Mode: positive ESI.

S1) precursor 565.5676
strong (>30%): 565.5677 [C36H73N2O2+ precursor] 327.3372 [C20H43N2O+] 310.3112 [C20H40NO+] 299.3071 [C18H39N2O+] 282.2796 [C18H36NO+] 281.2948 [C18H37N2+]
medium (5-30%): 328.3405 311.3150 309.3283 300.3093 283.2827
weak (<5%): 548.5652 547.5598 547.3051 329.3543 312.3175 301.3082 284.2951
Assignment: [M+H]+ of C36H72N2O2; probably N-[2-(hexadecanoylamino)ethyl]octadecanamide, CCCCCCCCCCCCCCCCCC(=O)NCCNC(=O)CCCCCCCCCCCCCCC or a near isomer. Retention time: 573 s.
Structure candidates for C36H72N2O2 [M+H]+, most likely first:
- N-[2-(hexadecanoylamino)ethyl]octadecanamide, CCCCCCCCCCCCCCCCCC(=O)NCCNC(=O)CCCCCCCCCCCCCCC 0.73
- something else 0.27

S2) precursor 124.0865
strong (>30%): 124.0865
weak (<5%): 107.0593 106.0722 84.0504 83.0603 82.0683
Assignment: Ion formula C6H10N3+; adduct and structure open. Retention time: 587 s.

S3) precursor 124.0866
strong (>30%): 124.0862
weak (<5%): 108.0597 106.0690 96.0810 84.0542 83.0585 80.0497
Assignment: Ion formula C6H10N3+; adduct and structure open. A better scan would help confirm this. Retention time: 588 s.

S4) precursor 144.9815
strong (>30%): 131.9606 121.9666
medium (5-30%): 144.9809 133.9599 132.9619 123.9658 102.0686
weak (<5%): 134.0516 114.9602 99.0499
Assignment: Reads as inorganic or metal-containing ion. Retention time: 589 s.

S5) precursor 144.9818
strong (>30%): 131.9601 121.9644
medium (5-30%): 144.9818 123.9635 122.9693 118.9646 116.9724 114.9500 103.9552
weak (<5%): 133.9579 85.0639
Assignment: Reads as inorganic or metal-containing ion. Retention time: 590 s.

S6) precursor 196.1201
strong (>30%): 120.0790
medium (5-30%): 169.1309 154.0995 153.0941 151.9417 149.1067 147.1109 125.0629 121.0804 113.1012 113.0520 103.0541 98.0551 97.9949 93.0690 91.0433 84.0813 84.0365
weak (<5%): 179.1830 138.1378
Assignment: By mass alone: 149.1067 C9H13N2+. Retention time: 590 s.

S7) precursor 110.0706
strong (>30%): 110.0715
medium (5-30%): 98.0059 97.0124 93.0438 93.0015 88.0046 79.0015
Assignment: Ion formula C5H8N3+; adduct and structure open. A better scan would help confirm this. Retention time: 591 s.

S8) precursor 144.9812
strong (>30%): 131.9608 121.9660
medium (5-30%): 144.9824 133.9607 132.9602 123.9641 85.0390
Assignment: Reads as inorganic or metal-containing ion. Retention time: 592 s.

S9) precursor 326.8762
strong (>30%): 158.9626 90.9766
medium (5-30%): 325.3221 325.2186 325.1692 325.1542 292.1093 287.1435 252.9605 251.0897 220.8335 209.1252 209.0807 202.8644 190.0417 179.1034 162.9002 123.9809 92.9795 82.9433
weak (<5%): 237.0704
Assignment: Probably not a sample metabolite as such: salt cluster ion, C2H4O4Cl2F3Na3K+. A better scan would help confirm this. Retention time: 595 s.

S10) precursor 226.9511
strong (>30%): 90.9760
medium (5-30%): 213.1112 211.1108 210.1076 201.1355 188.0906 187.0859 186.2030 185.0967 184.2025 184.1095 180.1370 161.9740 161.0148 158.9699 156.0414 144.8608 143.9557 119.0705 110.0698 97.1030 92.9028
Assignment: Probably not a sample metabolite as such: salt cluster ion, C3HO4F3Na3+. A better scan would help confirm this. Retention time: 596 s.

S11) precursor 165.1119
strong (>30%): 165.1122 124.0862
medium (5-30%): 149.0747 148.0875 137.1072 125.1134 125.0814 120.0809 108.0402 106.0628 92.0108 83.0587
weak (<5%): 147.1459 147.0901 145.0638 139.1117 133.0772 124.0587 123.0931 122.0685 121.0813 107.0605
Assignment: Tentative composition C8H13N4+. A better scan would help confirm this. Retention time: 597 s.

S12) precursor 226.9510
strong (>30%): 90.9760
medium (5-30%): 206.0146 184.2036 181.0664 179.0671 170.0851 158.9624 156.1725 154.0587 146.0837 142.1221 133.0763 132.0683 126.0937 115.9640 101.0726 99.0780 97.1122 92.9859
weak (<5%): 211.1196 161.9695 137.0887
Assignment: Probably not a sample metabolite as such: salt cluster ion, C3H3O6Na4+. A better scan would help confirm this. Retention time: 597 s.

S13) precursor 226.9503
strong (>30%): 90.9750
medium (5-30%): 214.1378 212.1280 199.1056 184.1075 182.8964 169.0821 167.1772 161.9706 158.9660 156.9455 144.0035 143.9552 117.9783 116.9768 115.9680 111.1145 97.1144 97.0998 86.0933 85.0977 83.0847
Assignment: Tentative composition C5H7O4S3+. A better scan would help confirm this. Much of the strong signal is not assigned to this ion. Retention time: 598 s.

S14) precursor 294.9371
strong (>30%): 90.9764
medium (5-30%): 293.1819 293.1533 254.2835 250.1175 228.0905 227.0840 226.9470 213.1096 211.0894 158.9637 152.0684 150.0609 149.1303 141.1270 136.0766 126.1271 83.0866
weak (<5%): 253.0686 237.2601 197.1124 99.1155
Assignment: Unknown. Retention time: 598 s.

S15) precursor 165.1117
strong (>30%): 165.1146 [C8H13N4+ precursor] 124.0858 [C6H10N3+ (C2H3N lost)]
medium (5-30%): 148.1125 148.0835 125.0827 [C5H9N4+ (C3H4 lost)] 107.0601 [C6H7N2+ (C2H6N2 lost)] 97.0762 [C5H9N2+ (C3H4N2 lost)] 83.0598 [C4H7N2+ (C4H6N2 lost)]
weak (<5%): 147.0866 136.0728 [C6H8N4+•] 135.1103 134.0910 123.0908 [C7H11N2+ (CH2N2 lost)] 123.0760 122.0599 121.1013 121.0762 [C7H9N2+ (CH4N2 lost)] 120.0770 109.0737 98.0793 82.0641 [C5H8N+ (C3H5N3 lost)]
Assignment: Tentative composition C8H13N4+. Retention time: 598 s.

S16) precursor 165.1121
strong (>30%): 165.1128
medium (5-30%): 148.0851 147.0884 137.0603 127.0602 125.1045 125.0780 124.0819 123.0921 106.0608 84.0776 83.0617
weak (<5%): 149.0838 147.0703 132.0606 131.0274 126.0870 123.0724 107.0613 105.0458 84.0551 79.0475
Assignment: Tentative composition C8H13N4+. A better scan would help confirm this. Retention time: 599 s.

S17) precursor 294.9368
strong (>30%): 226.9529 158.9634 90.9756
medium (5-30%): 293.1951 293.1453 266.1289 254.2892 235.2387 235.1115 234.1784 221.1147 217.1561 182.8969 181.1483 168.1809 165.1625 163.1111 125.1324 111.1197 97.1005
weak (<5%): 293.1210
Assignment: Unknown. Retention time: 600 s.

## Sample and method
Species named by the depositors: Homo sapiens
Acquired on: maXis
Study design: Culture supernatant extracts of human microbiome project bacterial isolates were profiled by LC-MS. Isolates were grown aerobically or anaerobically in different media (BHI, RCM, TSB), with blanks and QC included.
Sample: method: C18 reverse phase, positive ESI, maXis Impact HD; setting: aerobic; medium: tryptic soy broth; material: culture supernatant; extract: SPE, 100% methanol elution
Project: HMP cultures full set
Repository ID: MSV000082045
